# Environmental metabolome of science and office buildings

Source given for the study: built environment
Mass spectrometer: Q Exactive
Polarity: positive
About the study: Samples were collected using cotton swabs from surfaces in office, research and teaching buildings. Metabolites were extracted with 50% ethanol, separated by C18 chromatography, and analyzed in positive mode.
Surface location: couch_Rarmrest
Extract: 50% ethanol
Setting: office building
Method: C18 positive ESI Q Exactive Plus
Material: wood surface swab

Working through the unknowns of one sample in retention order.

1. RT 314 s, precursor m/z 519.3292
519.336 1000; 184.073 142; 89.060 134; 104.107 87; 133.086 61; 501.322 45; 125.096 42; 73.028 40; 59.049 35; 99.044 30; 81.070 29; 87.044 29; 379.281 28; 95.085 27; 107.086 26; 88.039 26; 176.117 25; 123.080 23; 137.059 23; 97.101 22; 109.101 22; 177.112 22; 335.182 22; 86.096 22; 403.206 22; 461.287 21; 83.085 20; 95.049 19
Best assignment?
Low-mass fragments fit 137.059 C8H9O2+, 133.086 C6H13O3+, 125.096 C8H13O+, 123.080 C8H11O+, 109.101 C8H13+, 107.086 C8H11+, 104.107 C5H14NO+, 99.044 C5H7O2+, 97.101 C7H13+, 95.085 C7H11+, 95.049 C6H7O+, 89.060 C4H9O2+, 88.039 C3H6NO2+, 87.044 C4H7O2+, 86.096 C5H12N+, 83.085 C6H11+, 81.070 C6H9+, 73.028 C3H5O2+, 59.049 C3H7O+. Possible markers: 133.086 (polyethylene glycol unit), 104.107 (choline), 89.060 (polyethylene glycol unit). No formula scored well. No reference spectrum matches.

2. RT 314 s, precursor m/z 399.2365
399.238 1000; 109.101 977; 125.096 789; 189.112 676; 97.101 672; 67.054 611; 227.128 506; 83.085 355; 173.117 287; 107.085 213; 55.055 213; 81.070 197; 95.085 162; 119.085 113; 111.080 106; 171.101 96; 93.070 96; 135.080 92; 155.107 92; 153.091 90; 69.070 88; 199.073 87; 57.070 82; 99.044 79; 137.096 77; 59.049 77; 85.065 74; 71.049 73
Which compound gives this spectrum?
Ion C21H35O7+, likely [M+H]+ of C21H34O7; structure open. A better scan would help confirm this. Confidence 0.80.
Peaks: m/z 55.055 C4H7+; m/z 57.070 C4H9+; m/z 59.049 C3H7O+; m/z 67.054 C5H7+; m/z 69.070 C5H9+; m/z 71.049 C4H7O+; m/z 81.070 C6H9+; m/z 83.085 C6H11+; m/z 85.065 C5H9O+; m/z 93.070 C7H9+; m/z 95.085 C7H11+; m/z 97.101 C7H13+; m/z 99.044 C5H7O2+; m/z 107.085 C8H11+; m/z 109.101 C8H13+; m/z 111.080 C7H11O+; m/z 119.085 C9H11+; m/z 125.096 C8H13O+; m/z 135.080 C9H11O+; m/z 137.096 C9H13O+; m/z 153.091 C9H13O2+; m/z 155.107 C9H15O2+; m/z 171.101 C9H15O3+; m/z 173.117 C9H17O3+; m/z 189.112 C9H17O4+; m/z 227.128 C12H19O4+ (C9H16O3 lost); m/z 399.238 C21H35O7+ (precursor)

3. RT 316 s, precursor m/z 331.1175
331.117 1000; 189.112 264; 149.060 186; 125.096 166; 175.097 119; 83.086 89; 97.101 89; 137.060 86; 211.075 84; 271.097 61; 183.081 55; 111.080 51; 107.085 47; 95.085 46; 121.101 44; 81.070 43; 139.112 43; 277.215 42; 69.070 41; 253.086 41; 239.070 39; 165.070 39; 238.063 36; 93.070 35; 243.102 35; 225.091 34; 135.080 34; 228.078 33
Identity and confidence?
Ion C18H19O6+, likely [M+H]+ of C18H18O6; structure open. A better scan would help confirm this. Confidence 0.76.
Candidates for C18H18O6 [M+H]+, with the chance of each: COc1cc(C(C=O)=Cc2cc(OC)c(O)c(OC)c2)ccc1O (in silico) 0.07; Dehydrodiveratraldehyde, COc1cc(C=O)cc(-c2cc(C=O)cc(OC)c2OC)c1OC 0.03; none of these 0.90
Peaks: m/z 69.070 C5H9+; m/z 81.070 C6H9+; m/z 83.086 C6H11+; m/z 93.070 C7H9+; m/z 95.085 C7H11+; m/z 97.101 C7H13+; m/z 107.085 C8H11+; m/z 111.080 C7H11O+; m/z 121.101 C9H13+; m/z 125.096 C8H13O+; m/z 135.080 C9H11O+ (C9H8O5 lost); m/z 137.060 C8H9O2+ (C10H10O4 lost); m/z 149.060 C9H9O2+ (C9H10O4 lost); m/z 165.070 C13H9+ (C5H10O6 lost); m/z 183.081 C13H11O+ (C5H8O5 lost); m/z 211.075 C14H11O2+ (C4H8O4 lost); m/z 225.091 C15H13O2+ (C3H6O4 lost); m/z 228.078 C14H12O3+•; m/z 239.070 C15H11O3+ (C3H8O3 lost); m/z 243.102 C15H15O3+ (C3H4O3 lost); m/z 253.086 C16H13O3+ (C2H6O3 lost); m/z 331.117 C18H19O6+ (precursor)

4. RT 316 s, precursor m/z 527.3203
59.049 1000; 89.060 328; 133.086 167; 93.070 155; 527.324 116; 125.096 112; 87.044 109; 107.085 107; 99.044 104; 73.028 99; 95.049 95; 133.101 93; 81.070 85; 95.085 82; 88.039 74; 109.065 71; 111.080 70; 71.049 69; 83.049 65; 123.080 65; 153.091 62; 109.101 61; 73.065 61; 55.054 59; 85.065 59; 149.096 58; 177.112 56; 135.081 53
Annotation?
Tentative composition C28H47O9+. Confidence 0.81.
Peaks: m/z 55.054 C4H7+; m/z 59.049 C3H7O+; m/z 71.049 C4H7O+; m/z 73.028 C3H5O2+; m/z 73.065 C4H9O+; m/z 81.070 C6H9+; m/z 83.049 C5H7O+; m/z 85.065 C5H9O+; m/z 87.044 C4H7O2+; m/z 89.060 C4H9O2+; m/z 93.070 C7H9+; m/z 95.049 C6H7O+; m/z 95.085 C7H11+; m/z 99.044 C5H7O2+; m/z 107.085 C8H11+; m/z 109.065 C7H9O+; m/z 109.101 C8H13+; m/z 111.080 C7H11O+; m/z 123.080 C8H11O+; m/z 125.096 C8H13O+; m/z 133.086 C6H13O3+; m/z 133.101 C10H13+; m/z 135.081 C9H11O+; m/z 149.096 C10H13O+; m/z 153.091 C9H13O2+; m/z 177.112 C8H17O4+; m/z 527.324 C28H47O9+ (precursor)

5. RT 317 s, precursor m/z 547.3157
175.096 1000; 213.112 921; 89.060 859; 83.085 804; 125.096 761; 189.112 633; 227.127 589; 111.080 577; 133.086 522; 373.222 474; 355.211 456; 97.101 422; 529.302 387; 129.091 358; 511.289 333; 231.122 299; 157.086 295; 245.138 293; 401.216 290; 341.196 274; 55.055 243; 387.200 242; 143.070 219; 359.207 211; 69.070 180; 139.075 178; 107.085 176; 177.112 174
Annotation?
Low-mass fragments fit 157.086 C8H13O3+, 143.070 C7H11O3+, 139.075 C8H11O2+, 133.086 C6H13O3+, 129.091 C7H13O2+, 125.096 C8H13O+, 111.080 C7H11O+, 107.085 C8H11+, 97.101 C7H13+, 89.060 C4H9O2+, 83.085 C6H11+, 69.070 C5H9+, 55.055 C4H7+. Possible markers: 133.086 (polyethylene glycol unit), 89.060 (polyethylene glycol unit). No formula scored well. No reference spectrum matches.

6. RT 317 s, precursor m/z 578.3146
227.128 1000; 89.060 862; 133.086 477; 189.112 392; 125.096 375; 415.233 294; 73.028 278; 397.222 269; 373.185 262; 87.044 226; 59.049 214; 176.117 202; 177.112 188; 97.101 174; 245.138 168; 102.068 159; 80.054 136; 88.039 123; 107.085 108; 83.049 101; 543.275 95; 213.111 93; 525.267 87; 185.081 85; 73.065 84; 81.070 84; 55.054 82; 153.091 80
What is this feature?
Tentative composition C27H48NO12+. A better scan would help confirm this. Confidence 0.72.
Peaks: m/z 55.054 C4H7+; m/z 59.049 C3H7O+; m/z 73.028 C3H5O2+; m/z 73.065 C4H9O+; m/z 81.070 C6H9+; m/z 83.049 C5H7O+; m/z 87.044 C4H7O2+; m/z 89.060 C4H9O2+; m/z 97.101 C7H13+; m/z 107.085 C8H11+; m/z 125.096 C8H13O+; m/z 133.086 C6H13O3+; m/z 153.091 C9H13O2+; m/z 177.112 C8H17O4+; m/z 185.081 C9H13O4+; m/z 189.112 C9H17O4+; m/z 213.111 C11H17O4+; m/z 227.128 C12H19O4+; m/z 245.138 C12H21O5+; m/z 373.185 C18H29O8+; m/z 397.222 C21H33O7+ (C6H15NO5 lost); m/z 415.233 C21H35O8+ (C6H13NO4 lost); m/z 525.267 C27H41O10+ (2 H2O + NH3 lost)

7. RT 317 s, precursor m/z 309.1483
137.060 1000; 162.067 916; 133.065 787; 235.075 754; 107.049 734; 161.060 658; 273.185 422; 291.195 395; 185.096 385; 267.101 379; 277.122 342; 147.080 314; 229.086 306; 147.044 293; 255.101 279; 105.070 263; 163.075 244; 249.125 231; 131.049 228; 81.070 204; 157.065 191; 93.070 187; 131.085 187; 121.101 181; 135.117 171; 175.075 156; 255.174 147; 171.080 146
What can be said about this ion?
Precursor loses CH4O to 277.122, C3H6 to 267.101. Candidate ion formulas, none certain: C20H21O3+ 0.73. Assuming C20H21O3+: peaks explained: 277.122 C19H17O2+, 267.101 C17H15O3+, 255.101 C16H15O3+, 235.075 C16H11O2+, 229.086 C14H13O3+, 185.096 C13H13O+, 175.075 C11H11O2+, 171.080 C12H11O+, 163.075 C10H11O2+, 161.060 C10H9O2+, 157.065 C11H9O+, 147.080 C10H11O+, 147.044 C9H7O2+, 137.060 C8H9O2+, 135.117 C10H15+, 133.065 C9H9O+, 131.085 C10H11+, 131.049 C9H7O+, 121.101 C9H13+, 107.049 C7H7O+, 105.070 C8H9+, 93.070 C7H9+, 81.070 C6H9+. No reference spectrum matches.

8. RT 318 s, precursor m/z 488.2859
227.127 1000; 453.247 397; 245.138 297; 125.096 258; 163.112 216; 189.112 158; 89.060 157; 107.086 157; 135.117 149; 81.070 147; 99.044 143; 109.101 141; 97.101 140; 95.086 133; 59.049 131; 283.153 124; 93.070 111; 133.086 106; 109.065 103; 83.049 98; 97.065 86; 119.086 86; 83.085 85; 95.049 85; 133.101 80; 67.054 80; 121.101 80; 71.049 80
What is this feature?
Tentative composition C24H42NO9+. This ion alone may not settle the call. Confidence 0.66.
Peaks: m/z 59.049 C3H7O+; m/z 67.054 C5H7+; m/z 71.049 C4H7O+; m/z 81.070 C6H9+; m/z 83.049 C5H7O+; m/z 83.085 C6H11+; m/z 89.060 C4H9O2+; m/z 93.070 C7H9+; m/z 95.049 C6H7O+; m/z 95.086 C7H11+; m/z 97.065 C6H9O+; m/z 97.101 C7H13+; m/z 99.044 C5H7O2+; m/z 107.086 C8H11+; m/z 109.065 C7H9O+; m/z 109.101 C8H13+; m/z 119.086 C9H11+; m/z 121.101 C9H13+; m/z 125.096 C8H13O+; m/z 133.086 C6H13O3+; m/z 133.101 C10H13+; m/z 135.117 C10H15+; m/z 163.112 C11H15O+; m/z 189.112 C9H17O4+; m/z 227.127 C12H19O4+; m/z 245.138 C12H21O5+; m/z 283.153 C15H23O5+; m/z 453.247 C24H37O8+ (H2O + NH3 lost)

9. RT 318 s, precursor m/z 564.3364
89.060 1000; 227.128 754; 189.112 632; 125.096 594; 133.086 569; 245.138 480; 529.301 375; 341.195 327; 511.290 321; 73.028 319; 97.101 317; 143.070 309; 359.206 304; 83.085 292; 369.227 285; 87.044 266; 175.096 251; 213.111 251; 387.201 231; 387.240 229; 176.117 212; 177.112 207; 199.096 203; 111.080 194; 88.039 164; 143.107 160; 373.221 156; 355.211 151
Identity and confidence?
Tentative composition C27H50NO11+.
Peaks: m/z 73.028 C3H5O2+; m/z 83.085 C6H11+; m/z 87.044 C4H7O2+; m/z 89.060 C4H9O2+; m/z 97.101 C7H13+; m/z 111.080 C7H11O+; m/z 125.096 C8H13O+; m/z 133.086 C6H13O3+; m/z 143.070 C7H11O3+; m/z 143.107 C8H15O2+; m/z 175.096 C8H15O4+; m/z 177.112 C8H17O4+; m/z 189.112 C9H17O4+; m/z 199.096 C10H15O4+; m/z 213.111 C11H17O4+; m/z 227.128 C12H19O4+; m/z 245.138 C12H21O5+; m/z 341.195 C18H29O6+; m/z 355.211 C19H31O6+; m/z 359.206 C18H31O7+; m/z 369.227 C20H33O6+ (C7H17NO5 lost); m/z 373.221 C19H33O7+ (C8H17NO4 lost); m/z 387.201 C19H31O8+ (C8H19NO3 lost); m/z 511.290 C27H43O9+ (2 H2O + NH3 lost); m/z 529.301 C27H45O10+ (H2O + NH3 lost)

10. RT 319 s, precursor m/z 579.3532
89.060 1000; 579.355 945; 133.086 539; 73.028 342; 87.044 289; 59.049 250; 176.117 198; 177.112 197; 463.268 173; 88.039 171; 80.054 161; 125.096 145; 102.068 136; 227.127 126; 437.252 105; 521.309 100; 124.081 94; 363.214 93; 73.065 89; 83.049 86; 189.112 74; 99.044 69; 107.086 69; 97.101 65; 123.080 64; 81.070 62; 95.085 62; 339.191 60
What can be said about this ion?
Low-mass fragments fit 133.086 C6H13O3+, 125.096 C8H13O+, 123.080 C8H11O+, 107.086 C8H11+, 99.044 C5H7O2+, 97.101 C7H13+, 95.085 C7H11+, 89.060 C4H9O2+, 88.039 C3H6NO2+, 87.044 C4H7O2+, 83.049 C5H7O+, 81.070 C6H9+, 73.065 C4H9O+, 73.028 C3H5O2+, 59.049 C3H7O+. Possible markers: 133.086 (polyethylene glycol unit), 89.060 (polyethylene glycol unit). No formula scored well. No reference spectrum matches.

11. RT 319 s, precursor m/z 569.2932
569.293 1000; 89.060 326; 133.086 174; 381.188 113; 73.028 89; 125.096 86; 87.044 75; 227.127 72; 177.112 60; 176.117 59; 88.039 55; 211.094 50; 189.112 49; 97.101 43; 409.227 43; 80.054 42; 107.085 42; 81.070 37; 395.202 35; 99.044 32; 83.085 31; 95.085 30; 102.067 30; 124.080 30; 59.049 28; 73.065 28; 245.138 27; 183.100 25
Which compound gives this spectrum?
Ion C27H46NaO11+, likely [M+Na]+ of C27H46O11; structure open. This ion alone may not settle the call. Confidence 0.89.
Peaks: m/z 59.049 C3H7O+; m/z 73.028 C3H5O2+; m/z 73.065 C4H9O+; m/z 81.070 C6H9+; m/z 83.085 C6H11+; m/z 87.044 C4H7O2+; m/z 89.060 C4H9O2+; m/z 95.085 C7H11+; m/z 97.101 C7H13+; m/z 99.044 C5H7O2+; m/z 107.085 C8H11+; m/z 125.096 C8H13O+; m/z 133.086 C6H13O3+; m/z 177.112 C8H17O4+; m/z 183.100 C10H15O3+; m/z 189.112 C9H17O4+; m/z 211.094 C9H16NaO4+; m/z 227.127 C12H19O4+; m/z 245.138 C12H21O5+; m/z 381.188 C18H30NaO7+ (C9H16O4 lost); m/z 569.293 C27H46NaO11+ (precursor)

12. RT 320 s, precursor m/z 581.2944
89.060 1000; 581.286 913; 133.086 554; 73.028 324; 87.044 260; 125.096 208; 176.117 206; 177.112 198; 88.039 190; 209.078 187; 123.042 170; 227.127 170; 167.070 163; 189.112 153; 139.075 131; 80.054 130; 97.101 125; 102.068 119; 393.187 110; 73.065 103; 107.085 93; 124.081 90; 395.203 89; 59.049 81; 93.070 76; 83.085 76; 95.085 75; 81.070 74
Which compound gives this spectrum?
Low-mass fragments fit 167.070 C9H11O3+, 139.075 C8H11O2+, 133.086 C6H13O3+, 125.096 C8H13O+, 107.085 C8H11+, 97.101 C7H13+, 95.085 C7H11+, 93.070 C7H9+, 89.060 C4H9O2+, 88.039 C3H6NO2+, 87.044 C4H7O2+, 83.085 C6H11+, 81.070 C6H9+, 73.065 C4H9O+, 73.028 C3H5O2+, 59.049 C3H7O+. Possible markers: 133.086 (polyethylene glycol unit), 89.060 (polyethylene glycol unit). No formula scored well. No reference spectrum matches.

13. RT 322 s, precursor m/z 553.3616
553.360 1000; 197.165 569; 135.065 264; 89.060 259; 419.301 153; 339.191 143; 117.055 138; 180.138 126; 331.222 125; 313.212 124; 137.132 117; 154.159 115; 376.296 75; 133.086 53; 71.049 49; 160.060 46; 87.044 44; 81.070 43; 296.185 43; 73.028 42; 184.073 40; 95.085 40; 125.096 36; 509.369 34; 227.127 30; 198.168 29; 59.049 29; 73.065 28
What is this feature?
Low-mass fragments fit 160.060 C6H10NO4+, 154.159 C10H20N+, 137.132 C10H17+, 135.065 C5H11O4+, 133.086 C6H13O3+, 125.096 C8H13O+, 117.055 C5H9O3+, 95.085 C7H11+, 89.060 C4H9O2+, 87.044 C4H7O2+, 81.070 C6H9+, 73.028 C3H5O2+, 71.049 C4H7O+, 59.049 C3H7O+. Possible markers: 89.060 (polyethylene glycol unit). Candidate ion formulas, none certain: C33H49N2O5+ 0.19. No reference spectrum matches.

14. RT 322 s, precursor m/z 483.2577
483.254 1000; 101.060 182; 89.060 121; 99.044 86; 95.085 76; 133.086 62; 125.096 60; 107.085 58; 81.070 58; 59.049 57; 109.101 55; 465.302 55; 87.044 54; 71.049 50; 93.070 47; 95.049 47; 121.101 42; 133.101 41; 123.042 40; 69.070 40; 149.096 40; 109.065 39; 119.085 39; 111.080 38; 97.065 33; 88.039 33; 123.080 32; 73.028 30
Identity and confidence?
Tentative composition C23H40NaO9+. This ion alone may not settle the call. Confidence 0.69.
Peaks: m/z 59.049 C3H7O+; m/z 69.070 C5H9+; m/z 71.049 C4H7O+; m/z 73.028 C3H5O2+; m/z 81.070 C6H9+; m/z 87.044 C4H7O2+; m/z 89.060 C4H9O2+; m/z 93.070 C7H9+; m/z 95.049 C6H7O+; m/z 95.085 C7H11+; m/z 97.065 C6H9O+; m/z 99.044 C5H7O2+; m/z 101.060 C5H9O2+; m/z 107.085 C8H11+; m/z 109.065 C7H9O+; m/z 109.101 C8H13+; m/z 111.080 C7H11O+; m/z 119.085 C9H11+; m/z 121.101 C9H13+; m/z 123.042 C5H8NaO2+; m/z 123.080 C8H11O+; m/z 125.096 C8H13O+; m/z 133.086 C6H13O3+; m/z 133.101 C10H13+; m/z 149.096 C10H13O+; m/z 483.254 C23H40NaO9+ (precursor)

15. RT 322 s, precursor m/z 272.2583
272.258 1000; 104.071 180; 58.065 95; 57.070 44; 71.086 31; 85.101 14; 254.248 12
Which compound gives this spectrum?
Likely 2-(Dodecyldimethylammonio)acetate, CCCCCCCCCCCC[N+](C)(C)CC(=O)[O-] or a close isomer (C16H33NO2, [M+H]+). Class: Carboxylic acids and derivatives. Confidence 0.82.
Candidates for C16H33NO2 [M+H]+, with the chance of each: 2-(Dodecyldimethylammonio)acetate, CCCCCCCCCCCC[N+](C)(C)CC(=O)[O-] 0.82; none of these 0.18
Peaks: m/z 57.070 C4H9+; m/z 58.065 C3H8N+; m/z 71.086 C5H11+; m/z 85.101 C6H13+ (C10H21NO2 lost); m/z 104.071 C4H10NO2+ (C12H24 lost); m/z 254.248 C16H32NO+ (H2O lost); m/z 272.258 C16H34NO2+ (precursor)

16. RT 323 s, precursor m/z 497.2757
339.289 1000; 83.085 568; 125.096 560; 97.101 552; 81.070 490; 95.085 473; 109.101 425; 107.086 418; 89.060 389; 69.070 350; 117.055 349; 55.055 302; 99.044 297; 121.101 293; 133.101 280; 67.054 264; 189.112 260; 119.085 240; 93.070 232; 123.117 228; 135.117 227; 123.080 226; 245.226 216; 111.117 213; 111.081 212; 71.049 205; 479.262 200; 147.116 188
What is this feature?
Low-mass fragments fit 147.116 C11H15+, 135.117 C10H15+, 133.101 C10H13+, 125.096 C8H13O+, 123.117 C9H15+, 123.080 C8H11O+, 121.101 C9H13+, 119.085 C9H11+, 117.055 C5H9O3+, 111.117 C8H15+, 111.081 C7H11O+, 109.101 C8H13+, 107.086 C8H11+, 99.044 C5H7O2+, 97.101 C7H13+, 95.085 C7H11+, 93.070 C7H9+, 89.060 C4H9O2+, 83.085 C6H11+, 81.070 C6H9+, 71.049 C4H7O+, 69.070 C5H9+, 67.054 C5H7+, 55.055 C4H7+. Possible markers: 89.060 (polyethylene glycol unit). No formula scored well. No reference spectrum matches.

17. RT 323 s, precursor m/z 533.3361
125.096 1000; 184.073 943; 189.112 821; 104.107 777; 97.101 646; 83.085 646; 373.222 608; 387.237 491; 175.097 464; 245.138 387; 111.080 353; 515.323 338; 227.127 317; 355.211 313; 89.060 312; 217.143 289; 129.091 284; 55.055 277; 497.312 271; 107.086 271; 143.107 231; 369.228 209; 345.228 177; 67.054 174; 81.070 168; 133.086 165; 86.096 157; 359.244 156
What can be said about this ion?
Low-mass fragments fit 143.107 C8H15O2+, 133.086 C6H13O3+, 129.091 C7H13O2+, 125.096 C8H13O+, 111.080 C7H11O+, 107.086 C8H11+, 104.107 C5H14NO+, 97.101 C7H13+, 89.060 C4H9O2+, 86.096 C5H12N+, 83.085 C6H11+, 81.070 C6H9+, 67.054 C5H7+, 55.055 C4H7+. Possible markers: 133.086 (polyethylene glycol unit), 104.107 (choline), 89.060 (polyethylene glycol unit). Candidate ion formulas, none certain: C26H50N2O7P+ 0.22. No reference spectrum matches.

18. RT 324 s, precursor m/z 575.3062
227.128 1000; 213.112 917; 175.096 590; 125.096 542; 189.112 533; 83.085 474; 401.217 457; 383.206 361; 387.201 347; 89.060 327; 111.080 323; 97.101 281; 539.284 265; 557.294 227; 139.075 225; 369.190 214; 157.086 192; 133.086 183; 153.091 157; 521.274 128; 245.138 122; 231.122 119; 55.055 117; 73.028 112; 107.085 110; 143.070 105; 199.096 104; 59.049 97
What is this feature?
Tentative composition C28H47O12+.
Peaks: m/z 55.055 C4H7+; m/z 59.049 C3H7O+; m/z 73.028 C3H5O2+; m/z 83.085 C6H11+; m/z 89.060 C4H9O2+; m/z 97.101 C7H13+; m/z 107.085 C8H11+; m/z 111.080 C7H11O+; m/z 125.096 C8H13O+; m/z 133.086 C6H13O3+; m/z 139.075 C8H11O2+; m/z 143.070 C7H11O3+; m/z 153.091 C9H13O2+; m/z 157.086 C8H13O3+; m/z 175.096 C8H15O4+; m/z 189.112 C9H17O4+; m/z 199.096 C10H15O4+; m/z 213.112 C11H17O4+; m/z 227.128 C12H19O4+; m/z 231.122 C11H19O5+; m/z 245.138 C12H21O5+; m/z 369.190 C19H29O7+; m/z 383.206 C20H31O7+ (C8H16O5 lost); m/z 387.201 C19H31O8+ (C9H16O4 lost); m/z 401.217 C20H33O8+ (C8H14O4 lost); m/z 521.274 C28H41O9+ (3 H2O lost); m/z 539.284 C28H43O10+ (2 H2O lost); m/z 557.294 C28H45O11+ (H2O lost)

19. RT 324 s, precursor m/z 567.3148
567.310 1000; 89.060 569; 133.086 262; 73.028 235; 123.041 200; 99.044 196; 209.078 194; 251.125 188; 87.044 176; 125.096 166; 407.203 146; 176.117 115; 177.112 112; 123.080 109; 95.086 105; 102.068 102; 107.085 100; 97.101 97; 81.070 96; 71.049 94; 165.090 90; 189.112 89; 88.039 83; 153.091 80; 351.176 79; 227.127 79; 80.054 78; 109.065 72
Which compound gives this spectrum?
Low-mass fragments fit 153.091 C9H13O2+, 133.086 C6H13O3+, 125.096 C8H13O+, 123.080 C8H11O+, 109.065 C7H9O+, 107.085 C8H11+, 99.044 C5H7O2+, 97.101 C7H13+, 95.086 C7H11+, 89.060 C4H9O2+, 88.039 C3H6NO2+, 87.044 C4H7O2+, 81.070 C6H9+, 73.028 C3H5O2+, 71.049 C4H7O+. Possible markers: 133.086 (polyethylene glycol unit), 89.060 (polyethylene glycol unit). No formula scored well. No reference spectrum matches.
